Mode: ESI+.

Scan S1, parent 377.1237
201.0911,100% [C13H13O2+] / 273.1124,27% [C16H17O4+] / 227.1075,23% [C15H15O2+] / 232.0730,18% [C13H12O4+•] / 202.0947,17% / 187.0756,15% [C12H11O2+] / 229.0866,15% [C14H13O3+] / 214.0628,14% [C13H10O3+•] / 161.0599,13% [C10H9O2+] / 255.1001,11% / 186.0685,11% [C12H10O2+•] / 175.0750,11% [C11H11O2+] / 177.0914,10% [C11H13O2+] / 188.0469,10%
Annotation: Likely formula C19H20O8 ([M+H]+, ion C19H21O8+). Confidence 0.78. Eluted at 269 s.

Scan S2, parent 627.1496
163.0394,100% [C9H7O3+] / 295.0605,14% [C17H11O5+] / 447.1077,13% [C25H19O8+] / 268.0735,10% [C16H12O4+•] / 164.0429,10% / 624.0354,9% / 135.0440,7% [C8H7O2+] / 313.0698,7% / 267.0648,7% [C16H11O4+] / 161.0599,6% [C10H9O2+] / 145.0297,5% / 448.1100,5% / 269.0809,4% [C16H13O4+]
Annotation: Ion formula probably C34H27O12+. Confidence 0.68. Eluted at 357 s.

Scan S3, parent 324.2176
133.1015,100% [C10H13+] / 151.1117,88% [C10H15O+] / 147.1161,80% [C11H15+] / 86.0967,69% [C5H12N+] / 132.1024,60% [C6H14NO2+] / 105.0700,33% [C8H9+] / 278.2119,32% [C17H28NO2+] / 109.0653,29% [C7H9O+] / 151.0762,27% [C9H11O2+] / 131.0867,24% / 165.1277,20% [C11H17O+] / 193.1221,19% [C12H17O2+] / 149.0960,19% [C10H13O+] / 175.1123,18% [C12H15O+]
Annotation: Likely JA-L-Ile, CCC=CCC1C(=O)CCC1CC(=O)NC(C(=O)O)C(C)CC or a close isomer (C18H29NO4, [M+H]+). Confidence 0.90. Eluted at 333 s.
Candidates for C18H29NO4 [M+H]+, with the chance of each: JA-L-Ile, CCC=CCC1C(=O)CCC1CC(=O)NC(C(=O)O)C(C)CC (0.90); CCC=CCC1C(=O)CCC1CC(=O)NC(CC(C)C)C(=O)O (0.03); not listed (0.07)

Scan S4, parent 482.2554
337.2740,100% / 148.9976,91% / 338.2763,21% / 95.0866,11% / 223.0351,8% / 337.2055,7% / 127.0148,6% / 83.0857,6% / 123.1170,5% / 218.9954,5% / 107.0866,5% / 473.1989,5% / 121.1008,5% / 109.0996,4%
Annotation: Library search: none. No confident formula. Low-mass fragments fit 123.1170 C9H15+, 83.0857 C6H11+. Eluted at 451 s.

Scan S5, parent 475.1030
163.0388,100% [C9H7O3+] / 145.0291,13% [C9H5O2+] / 135.0441,11% [C8H7O2+] / 164.0407,9% / 123.0429,5%
Annotation: Likely formula C26H18O9 ([M+H]+, ion C26H19O9+). Confidence 0.71. Eluted at 316 s.

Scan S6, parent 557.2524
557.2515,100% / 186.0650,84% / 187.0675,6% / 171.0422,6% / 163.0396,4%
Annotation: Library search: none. Candidate ion formulas, none certain: C27H42O10P+ (100% of fragment height). Eluted at 482 s.

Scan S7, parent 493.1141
313.0709,100% [C17H13O6+] / 191.0343,57% [C10H7O4+] / 123.0439,32% [C7H7O2+] / 314.0743,28% / 163.0395,15% [C9H7O3+] / 160.0517,12% [C10H8O2+•] / 135.0430,9% / 295.0603,8% [C17H11O5+] / 268.0731,7% / 192.0360,5% / 269.0818,4% [C16H13O4+] / 315.0752,4%
Annotation: Likely formula C26H20O10 ([M+H]+, ion C26H21O10+). Confidence 0.79. Eluted at 310 s.
Candidates for C26H20O10 [M+H]+, with the chance of each: O=C(O)C=Cc1ccc2c(c1)OC(c1ccc(O)c(O)c1)C(c1cc(O)c(O)cc1C=CC(=O)O)O2 (0.09); O=C(O)C=Cc1ccc2c(c1)OC(c1cc(O)c(O)cc1C=CC(=O)O)C(c1ccc(O)c(O)c1)O2 (0.08); not listed (0.83)

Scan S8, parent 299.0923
258.0524,100% [C14H10O5+•] / 286.0479,52% / 167.0345,27% [C8H7O4+] / 147.0451,19% [C9H7O2+] / 259.0554,11% / 213.0537,8% / 287.0535,6% / 135.0453,5% / 163.0387,5% [C9H7O3+]
Annotation: Ion formula probably C17H15O5+. Confidence 0.56. Eluted at 322 s.

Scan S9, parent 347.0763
317.0302,100% [C15H9O8+] / 347.0765,35% [C17H15O8+ precursor] / 314.0406,25% / 332.0528,21% [C16H12O8+•] / 318.0310,10% / 163.0405,6% / 315.0417,5%
Annotation: Likely Axillarin, COc1c(O)cc2oc(-c3ccc(O)c(O)c3)c(OC)c(=O)c2c1O or a close isomer (C17H14O8, [M+H]+). A better scan would help confirm this. Confidence 0.89. Eluted at 277 s.
Candidates for C17H14O8 [M+H]+, with the chance of each: Axillarin, COc1c(O)cc2oc(-c3ccc(O)c(O)c3)c(OC)c(=O)c2c1O (0.23); not listed (0.77)

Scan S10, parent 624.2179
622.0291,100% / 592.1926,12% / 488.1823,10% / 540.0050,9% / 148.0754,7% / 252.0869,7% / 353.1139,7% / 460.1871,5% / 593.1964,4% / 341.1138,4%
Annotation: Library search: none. No confident formula. Neutral losses: CH4O to 592.1926. Low-mass fragments fit 148.0754 C9H10NO+. Eluted at 279 s.

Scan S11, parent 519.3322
391.2991,100% [C28H39O+] / 437.3061,73% [C29H41O3+] / 187.1484,67% [C14H19+] / 409.3097,44% [C28H41O2+] / 419.2949,43% [C29H39O2+] / 455.3167,42% [C29H43O4+] / 201.1644,40% [C15H21+] / 203.1431,39% [C14H19O+] / 133.1007,36% [C10H13+] / 175.1488,36% [C13H19+] / 205.1599,35% / 199.1482,35% [C15H19+] / 213.1651,34% / 173.1318,33% [C13H17+]
Annotation: Tentatively CC1(C)CCC2(C(=O)O)CCC3(C)C(=CCC4C5(C)CC(O)C(O)C(C)(C(=O)O)C5CCC43C)C2C1O or a related isomer (C30H46O7, [M+H]+). Class: Prenol lipids. Confidence 0.68. Eluted at 285 s.
Candidates for C30H46O7 [M+H]+, with the chance of each: CC1(C)CCC2(C(=O)O)CCC3(C)C(=CCC4C5(C)CC(O)C(O)C(C)(C(=O)O)C5CCC43C)C2C1O (0.11); Corosin, CC1CCC2(C(=O)O)CCC3(C)C(=CCC4C5(C)CC(O)C(O)C(C)(C(=O)O)C5CCC43C)C2C1(C)O (0.04); not listed (0.85)

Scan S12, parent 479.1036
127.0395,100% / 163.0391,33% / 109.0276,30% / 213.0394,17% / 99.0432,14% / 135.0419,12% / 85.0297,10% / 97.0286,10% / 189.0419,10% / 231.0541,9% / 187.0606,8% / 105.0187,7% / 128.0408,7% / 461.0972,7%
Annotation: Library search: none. No confident formula. Low-mass fragments fit 127.0395 C6H7O3+, 105.0187 C3H5O4+, 97.0286 C5H5O2+. Eluted at 298 s.

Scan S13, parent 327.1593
257.0817,100% [C15H13O4+] / 239.0698,64% [C15H11O3+] / 271.0976,38% [C16H15O4+] / 286.1198,37% [C17H18O4+•] / 242.0584,18% [C14H10O4+•] / 254.0941,15% [C16H14O3+•] / 211.0764,14% [C14H11O2+] / 253.0842,13% / 258.0844,12% / 243.1021,12% [C15H15O3+] / 207.0455,12% / 225.0907,11% [C15H13O2+] / 197.0574,9% / 240.0724,9%
Annotation: Likely formula C20H22O4 ([M+H]+, ion C20H23O4+). Confidence 0.88. Eluted at 415 s.
Candidates for C20H22O4 [M+H]+, with the chance of each: Dehydrodieugenol, C=CCc1cc(OC)c(O)c(-c2cc(CC=C)cc(OC)c2O)c1 (0.30); C=CCc1cc(-c2cccc(OC)c2O)c(O)c(OC)c1CC=C (0.06); C=CCc1cc(OC)c(O)cc1-c1cc(O)c(OC)cc1CC=C (0.05); C=CCc1cc(OC)c(O)c(-c2cc(CC=C)c(O)c(OC)c2)c1 (0.04); C=CCc1ccc(-c2ccc(CC=C)c(OC)c2O)c(O)c1OC (0.03); not listed (0.52)

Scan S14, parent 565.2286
177.0549,100% [C10H9O3+] / 178.0584,11% / 145.0287,10% [C9H5O2+] / 339.1071,8% [C16H19O8+] / 321.0975,6% [C16H17O7+]
Annotation: Likely formula C28H36O12 ([M+H]+, ion C28H37O12+). Confidence 0.81. Eluted at 271 s.
Candidates for C28H36O12 [M+H]+, with the chance of each: COc1cc(C=CC(=O)OCC2OC(OCCC=CCC3C(=O)CCC3CC(=O)O)C(O)C(O)C2O)ccc1O (0.48); not listed (0.52)

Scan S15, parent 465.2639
155.0106,100% [C3H8O5P+] / 311.2580,57% [C19H35O3+] / 98.9851,22% [H4O4P+] / 312.2587,14% / 237.2173,10% / 156.0130,8% / 219.2079,7% / 462.2873,5%
Annotation: A weak lead: LPG 16:1, C22H43O9P, [M+H-H2O]+. Confidence 0.66. Eluted at 414 s.

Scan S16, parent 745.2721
285.1236,100% [C16H17N2O3+] / 303.1342,78% [C16H19N2O4+] / 204.0657,27% [C11H10NO3+] / 286.1273,19% / 304.1376,14% / 243.1127,13% [C14H15N2O2+] / 339.1344,12% [C19H19N2O4+] / 411.1191,10% [C21H19N2O7+] / 443.1461,6% [C22H23N2O8+] / 301.1190,6% [C16H17N2O4+]
Annotation: Likely formula C38H40N4O12 ([M+H]+, ion C38H41N4O12+). Class: Tetrapyrroles and derivatives. Confidence 0.81. Eluted at 305 s.
Candidates for C38H40N4O12 [M+H]+, with the chance of each: COC(=O)C1C(=O)c2c([nH]c(Cc3[nH]c(C=O)c(C)c3CCOC(=O)CC(=O)O)c2C)C1c1[nH]c(C=C2NC(=O)C(C3CO3)=C2C)c(C)c1CCC(=O)O (in silico) (0.19); not listed (0.81)

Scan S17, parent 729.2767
697.2501,100% [C37H37N4O10+] / 458.1722,62% [C26H24N3O5+] / 698.2543,45% / 411.1185,32% [C21H19N2O7+] / 204.0662,31% [C11H10NO3+] / 287.1391,23% [C16H19N2O3+ (piece *c1[nH]c(C=C2NC(=O)C(C=C)=C2C)c(C)c1CCC(=O)O)] / 611.2519,21% / 446.1722,20% [C25H24N3O5+] / 653.2604,17% [C36H37N4O8+] / 459.1743,16% / 269.1273,15% / 339.1348,15% [C19H19N2O4+] / 729.2767,13% [C38H41N4O11+ precursor] / 655.2401,12% [C35H35N4O9+]
Annotation: Likely Sao-PxB, C=CC1=C(C)C(=Cc2[nH]c(C3c4[nH]c(Cc5[nH]c(C=O)c(C)c5CCOC(=O)CC(=O)O)c(C)c4C(=O)C3C(=O)OC)c(CCC(=O)O)c2C)NC1=O (C38H40N4O11, [M+H]+). Confidence 0.75. Eluted at 334 s.
Candidates for C38H40N4O11 [M+H]+, with the chance of each: Sao-PxB, C=CC1=C(C)C(=Cc2[nH]c(C3c4[nH]c(Cc5[nH]c(C=O)c(C)c5CCOC(=O)CC(=O)O)c(C)c4C(=O)C3C(=O)OC)c(CCC(=O)O)c2C)NC1=O (0.75); not listed (0.25)

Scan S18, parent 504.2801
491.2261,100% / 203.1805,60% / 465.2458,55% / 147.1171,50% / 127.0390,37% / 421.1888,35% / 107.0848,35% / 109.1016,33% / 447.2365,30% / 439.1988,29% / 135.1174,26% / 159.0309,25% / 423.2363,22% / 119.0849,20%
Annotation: The ion is C24H42NO10+. Another ion of the same compound would help confirm this. Eluted at 307 s.

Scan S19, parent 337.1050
177.0553,100% [C10H9O3+] / 145.0295,44% [C9H5O2+] / 337.1059,19% [C18H18NaO5+ precursor] / 117.0343,16% [C8H5O+] / 149.0585,11% / 178.0593,8% / 221.0542,5% / 135.0437,4% [C8H7O2+] / 224.9869,4% / 249.0521,4% [C14H10NaO3+]
Annotation: Likely p-Hydroxyphenethyl trans-ferulate, COc1cc(C=CC(=O)OCCc2ccc(O)cc2)ccc1O or a close isomer (C18H18O5, [M+Na]+). Confidence 0.79. Eluted at 275 s.

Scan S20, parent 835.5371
575.5045,100% [C37H67O4+] / 576.5087,46% / 577.5131,11% / 263.2371,5% [C18H31O+] / 239.2355,5% / 313.2765,4%
Annotation: A weak lead: PI 34:2, C43H79O13P, [M+H]+. Confidence 0.64. Eluted at 498 s.

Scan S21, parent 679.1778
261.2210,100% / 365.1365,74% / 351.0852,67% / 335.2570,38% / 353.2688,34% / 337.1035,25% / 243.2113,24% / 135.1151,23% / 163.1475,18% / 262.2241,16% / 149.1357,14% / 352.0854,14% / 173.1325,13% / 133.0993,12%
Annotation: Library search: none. No confident formula. Low-mass fragments fit 173.1325 C13H17+. Eluted at 383 s.

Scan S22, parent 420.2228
81.0708,100% [C6H9+] / 137.1333,77% [C10H17+] / 127.0389,46% [C6H7O3+] / 289.0540,26% / 145.0501,22% [C6H9O4+] / 95.0850,22% [C7H11+] / 159.0293,18% [C6H7O5+] / 163.0372,11% / 138.1327,10% / 85.0247,9% / 287.0424,8% / 82.0716,7% / 105.0166,7% / 96.0856,7%
Annotation: Likely formula C19H30O9 ([M+NH4]+, ion C19H34NO9+). Another ion of the same compound would help confirm this. Confidence 0.73. Eluted at 299 s.

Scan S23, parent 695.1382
163.0390,100% [C9H7O3+] / 695.1379,84% [C35H28NaO14+ precursor] / 487.1035,60% [C27H19O9+] / 533.1038,38% / 353.0650,26% [C19H13O7+] / 221.0452,26% [C11H9O5+] / 493.1109,24% [C24H22NaO10+] / 515.0967,24% / 488.1058,16% / 313.0655,13% / 285.0734,13% [C14H14NaO5+] / 494.1161,12% / 164.0454,11% / 497.0952,11%
Annotation: Likely formula C35H28O14 ([M+Na]+, ion C35H28NaO14+). Another ion of the same compound would help confirm this. Confidence 0.85. Eluted at 316 s.

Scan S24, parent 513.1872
163.0393,100% [C9H7O3+] / 351.1556,50% [C17H23N2O6+] / 305.1522,39% / 292.1158,25% / 164.0415,19% / 263.1374,14% / 246.1132,14% [C14H16NO3+] / 306.1534,14% / 309.1442,12% [C15H21N2O5+] / 352.1582,11% / 246.0761,7% [C13H12NO4+] / 289.0453,7% [C13H9N2O6+] / 333.1434,6% / 287.1414,5%
Annotation: Likely formula C26H28N2O9 ([M+H]+, ion C26H29N2O9+). Class: Carboxylic acids and derivatives. Confidence 0.88. Eluted at 297 s.

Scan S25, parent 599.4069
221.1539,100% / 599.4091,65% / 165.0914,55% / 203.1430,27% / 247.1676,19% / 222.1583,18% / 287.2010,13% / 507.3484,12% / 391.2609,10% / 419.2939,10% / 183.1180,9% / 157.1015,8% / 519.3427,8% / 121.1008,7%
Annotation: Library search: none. No confident formula. Low-mass fragments fit 165.0914 C10H13O2+, 157.1015 C12H13+, 121.1008 C9H13+. Eluted at 441 s.

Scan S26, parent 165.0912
109.0290,100% [C6H5O2+] / 124.0524,63% [C7H8O2+•] / 103.0539,16% [C8H7+] / 81.0338,15% [C5H5O+] / 89.0410,10% / 137.0587,9% / 110.0323,9% / 130.0265,8% / 105.0694,8% [C8H9+] / 94.0407,8% / 95.0492,8% [C6H7O+] / 105.0449,7% / 122.0341,7% / 131.0493,7% [C9H7O+]
Annotation: The ion is C10H13O2+. Confidence 1.00. Eluted at 315 s.

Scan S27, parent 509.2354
509.2352,100% [C24H38NaO10+ precursor] / 491.2252,91% [C24H36NaO9+] / 465.2450,59% [C23H38NaO8+] / 447.2360,32% [C23H36NaO7+] / 492.2290,26% / 289.0531,26% [C9H14NaO9+] / 466.2499,18% / 423.2355,17% [C21H36NaO7+] / 287.0374,13% [C9H12NaO9+] / 261.1825,10% [C15H26NaO2+] / 421.1908,9% / 405.2257,8% [C21H34NaO6+] / 448.2396,8% / 271.0421,8% [C9H12NaO8+]
Annotation: Ion formula probably C24H38NaO10+. Confidence 0.67. Eluted at 306 s.

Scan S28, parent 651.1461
337.0684,100% [C17H14NaO6+] / 163.0387,92% [C9H7O3+] / 337.1026,28% / 338.0726,21% / 389.0542,17% / 255.0175,16% / 237.0080,15% / 371.0445,13% / 164.0412,11% / 135.0442,9% [C8H7O2+] / 381.0323,7% / 515.0620,6% [C27H15O11+] / 533.0752,5% / 218.9962,5%
Annotation: Ion formula probably C34H28NaO12+. Another ion of the same compound would help confirm this. Confidence 0.87. Eluted at 302 s.

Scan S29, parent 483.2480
313.2733,100% [C19H37O3+] / 483.2498,42% [C23H41NaO7P+ precursor] / 148.9977,33% [C2H7NaO4P+] / 314.2775,20% / 335.2604,17% / 155.0109,12% / 173.0209,10% / 95.0900,7% / 247.0572,6% / 375.2599,6% / 176.9922,5% [C3H7NaO5P+] / 223.0358,5% / 98.9810,4%
Annotation: Likely formula C23H41O7P ([M+Na]+, ion C23H41NaO7P+). Class: Glycerophospholipids. Confidence 0.81. Eluted at 431 s.
Candidates for C23H41O7P [M+Na]+, with the chance of each: CCC=CCC=CCC=CCCCCCCCC(=O)OCC(O)COP(=O)(O)OCC (0.49); not listed (0.51)

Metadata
Source given for the study: food metagenome
MS platform: maXis
Study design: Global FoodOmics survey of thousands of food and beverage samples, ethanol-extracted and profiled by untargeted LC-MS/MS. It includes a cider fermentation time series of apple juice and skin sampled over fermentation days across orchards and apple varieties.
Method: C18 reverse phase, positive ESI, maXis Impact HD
Material: food
Extract: ethanol-water
Title: GFOP - Food - Plate1-26;28
